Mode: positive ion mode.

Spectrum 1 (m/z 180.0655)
{"msms": [[54.8920,11],[54.9008,5],[54.9082,10],[54.9129,7],[54.9153,9],[54.9235,6],[54.9283,7],[54.9331,5],[54.9422,6],[54.9448,5],[54.9546,6],[93.8600,5],[105.0331,100,"C7H5O+ (C2H5NO2 lost)"],[162.0546,26,"C9H8NO2+ (H2O lost)"]]}
Assignment: [M+H]+ of C9H9NO3; probably Hippuric acid, O=C(O)CNC(=O)c1ccccc1 or a near isomer. Eluted at 512 s.
Candidates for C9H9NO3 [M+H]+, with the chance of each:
- Hippuric acid, O=C(O)CNC(=O)c1ccccc1: 0.36
- something else: 0.64

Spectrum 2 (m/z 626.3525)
{"msms": [[195.9196,14],[196.0318,16],[196.1089,12,"C11H16O3+•"],[200.1727,14],[341.1161,42,"C23H17O3+"],[342.9713,13],[414.2989,63,"C26H40NO3+"],[432.3103,45,"C26H42NO4+"],[450.3203,73,"C26H44NO5+"],[466.8219,21],[571.7959,12],[572.0493,15],[590.3320,100,"C32H48NO9+ (2 H2O lost)"],[608.3416,77,"C32H50NO10+ (H2O lost)"]]}
Assignment: Best ion formula, uncertain: C32H52NO11+. Eluted at 513 s.

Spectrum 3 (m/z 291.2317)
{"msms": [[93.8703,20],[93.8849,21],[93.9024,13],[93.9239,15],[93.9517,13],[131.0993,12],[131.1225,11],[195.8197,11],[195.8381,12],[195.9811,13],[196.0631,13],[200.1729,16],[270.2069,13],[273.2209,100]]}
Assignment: Composition C19H31O2+; not identified further. Much of the strong signal is not assigned to this ion. Eluted at 529 s.

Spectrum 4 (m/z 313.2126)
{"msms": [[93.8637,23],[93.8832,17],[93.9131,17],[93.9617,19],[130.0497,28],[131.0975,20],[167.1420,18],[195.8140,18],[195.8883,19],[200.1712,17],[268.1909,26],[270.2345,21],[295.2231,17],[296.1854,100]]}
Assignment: Composition C19H30NaO2+; not identified further. This ion alone may not settle the call. Much of the strong signal is not assigned to this ion. Eluted at 531 s.

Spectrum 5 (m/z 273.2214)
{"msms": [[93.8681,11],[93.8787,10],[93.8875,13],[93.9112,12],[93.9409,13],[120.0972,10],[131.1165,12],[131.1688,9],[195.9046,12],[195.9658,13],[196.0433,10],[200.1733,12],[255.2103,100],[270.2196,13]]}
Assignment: Best ion formula, uncertain: C19H29O+. Much of the strong signal is not assigned to this ion. Eluted at 550 s.

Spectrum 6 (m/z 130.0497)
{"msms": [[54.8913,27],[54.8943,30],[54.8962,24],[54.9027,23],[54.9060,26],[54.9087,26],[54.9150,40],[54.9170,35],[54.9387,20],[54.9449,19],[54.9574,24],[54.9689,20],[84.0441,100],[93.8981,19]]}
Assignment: C5H8NO3+; most likely C5H7NO3 as [M+H]+. No structure assigned. Much of the strong signal is not assigned to this ion. Eluted at 552 s.

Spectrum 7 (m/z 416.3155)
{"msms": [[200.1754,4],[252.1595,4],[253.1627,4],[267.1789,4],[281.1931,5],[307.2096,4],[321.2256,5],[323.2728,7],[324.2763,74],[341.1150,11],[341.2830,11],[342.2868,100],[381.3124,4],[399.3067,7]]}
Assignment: Best ion formula, uncertain: C26H42NO3+. Much of the strong signal is not assigned to this ion. Eluted at 563 s.

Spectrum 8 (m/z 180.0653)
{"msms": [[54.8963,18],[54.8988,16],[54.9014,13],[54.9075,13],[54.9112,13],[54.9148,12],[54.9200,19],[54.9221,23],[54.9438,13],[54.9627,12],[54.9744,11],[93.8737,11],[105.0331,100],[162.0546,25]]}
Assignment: [M+H]+ of C9H9NO3; probably Hippuric acid, O=C(O)CNC(=O)c1ccccc1 or a near isomer. Much of the strong signal is not assigned to this ion. Eluted at 565 s.

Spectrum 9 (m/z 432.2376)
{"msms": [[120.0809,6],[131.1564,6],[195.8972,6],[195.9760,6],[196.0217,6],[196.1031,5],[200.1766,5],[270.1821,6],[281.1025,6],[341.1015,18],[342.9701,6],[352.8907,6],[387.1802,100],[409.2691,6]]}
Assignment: Neutral losses: C2H7N to 387.1802. Formula candidates: C24H34NO6+ 0.15. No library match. Eluted at 571 s.

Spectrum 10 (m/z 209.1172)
{"msms": [[54.9063,4],[54.9115,4],[54.9217,5],[54.9455,5],[135.0440,11,"C8H7O2+ (C4H10O lost)"],[139.0388,42,"C7H7O3+ (C5H10 lost)"],[153.0545,100,"C8H9O3+ (C4H8 lost)"]]}
Assignment: Best ion formula, uncertain: C12H17O3+. This scan alone may not settle the call. Eluted at 576 s.

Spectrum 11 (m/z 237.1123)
{"msms": [[55.0020,5],[93.8943,7],[93.9016,8],[93.9436,6],[93.9663,6],[93.9924,6],[131.1418,6],[181.0492,27,"C9H9O4+ (C4H8 lost)"],[191.1076,6],[195.9565,8],[196.0139,6],[200.1756,6],[209.1168,100,"C12H17O3+ (CO lost)"],[219.1012,7,"C13H15O3+ (H2O lost)"]]}
Assignment: C13H17O4+; most likely C13H16O4 as [M+H]+. No structure assigned. Eluted at 580 s.

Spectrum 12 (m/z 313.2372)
{"msms": [[93.8853,10],[93.8909,8],[93.9048,9],[93.9150,9],[93.9373,10],[93.9690,8],[93.9965,8],[95.0854,11,"C7H11+"],[195.8761,10],[195.9140,9],[195.9565,9],[200.1783,10],[211.2056,100,"C14H27O+"],[270.1739,12]]}
Assignment: Best ion formula, uncertain: C18H33O4+. Eluted at 582 s.

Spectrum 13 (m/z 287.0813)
{"msms": [[93.9005,10],[93.9088,10],[93.9128,7],[93.9258,12],[93.9331,8],[93.9597,11],[94.8816,9],[120.0844,10],[131.1579,7],[177.0673,100,"C7H14O3P+"],[195.9031,8],[196.0052,10],[200.1761,13],[270.1897,14]]}
Assignment: Best ion formula, uncertain: C9H21O6P2+. This scan alone may not settle the call. Eluted at 593 s.
Candidates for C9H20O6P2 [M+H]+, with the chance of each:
- CCC1(COP(C)(=O)OC)COP(C)(=O)OC1: 0.29
- something else: 0.71

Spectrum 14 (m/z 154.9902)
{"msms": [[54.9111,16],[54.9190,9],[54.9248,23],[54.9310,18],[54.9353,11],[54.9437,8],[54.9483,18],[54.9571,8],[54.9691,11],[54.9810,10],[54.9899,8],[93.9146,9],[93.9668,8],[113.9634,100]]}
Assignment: Likely inorganic or metal-containing ion. This scan alone may not settle the call. Eluted at 615 s.

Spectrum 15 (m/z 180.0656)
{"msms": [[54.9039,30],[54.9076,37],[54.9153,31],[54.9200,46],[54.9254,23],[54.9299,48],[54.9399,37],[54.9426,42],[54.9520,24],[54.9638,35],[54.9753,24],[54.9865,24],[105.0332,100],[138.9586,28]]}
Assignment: Composition C9H10NO3+; not identified further. This scan alone may not settle the call. Much of the strong signal is not assigned to this ion. Eluted at 659 s.

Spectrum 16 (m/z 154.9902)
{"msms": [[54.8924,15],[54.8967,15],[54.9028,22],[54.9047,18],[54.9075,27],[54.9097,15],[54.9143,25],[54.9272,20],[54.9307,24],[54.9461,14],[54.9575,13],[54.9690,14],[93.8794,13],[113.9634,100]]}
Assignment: Likely inorganic or metal-containing ion. This scan alone may not settle the call. Eluted at 666 s.

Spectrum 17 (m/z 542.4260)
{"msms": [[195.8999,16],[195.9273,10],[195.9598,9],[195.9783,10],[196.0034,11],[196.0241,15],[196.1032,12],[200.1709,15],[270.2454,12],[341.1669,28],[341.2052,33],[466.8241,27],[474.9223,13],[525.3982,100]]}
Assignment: Neutral losses: NH3 to 525.3982. No confident formula. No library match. Eluted at 669 s.

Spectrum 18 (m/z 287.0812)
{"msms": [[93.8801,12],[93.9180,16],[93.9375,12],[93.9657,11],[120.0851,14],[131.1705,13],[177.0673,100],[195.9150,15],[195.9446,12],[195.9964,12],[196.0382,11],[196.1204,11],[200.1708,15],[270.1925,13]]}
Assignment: Best ion formula, uncertain: C9H21O6P2+. This scan alone may not settle the call. Much of the strong signal is not assigned to this ion. Eluted at 683 s.

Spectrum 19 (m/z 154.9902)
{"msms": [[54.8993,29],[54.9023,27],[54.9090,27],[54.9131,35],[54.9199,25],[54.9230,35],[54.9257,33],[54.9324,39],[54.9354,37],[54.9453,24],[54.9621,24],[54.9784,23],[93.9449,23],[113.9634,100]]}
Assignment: Likely inorganic or metal-containing ion. This scan alone may not settle the call. Eluted at 715 s.

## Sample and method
Organism: Homo sapiens
MS platform: LTQ Orbitrap
Sample: method: positive ionization, DDA, LTQ Orbitrap; material: urine; treatment: blueberry (Vaccinium corymbosum) supplement; time: 0 min
Dataset: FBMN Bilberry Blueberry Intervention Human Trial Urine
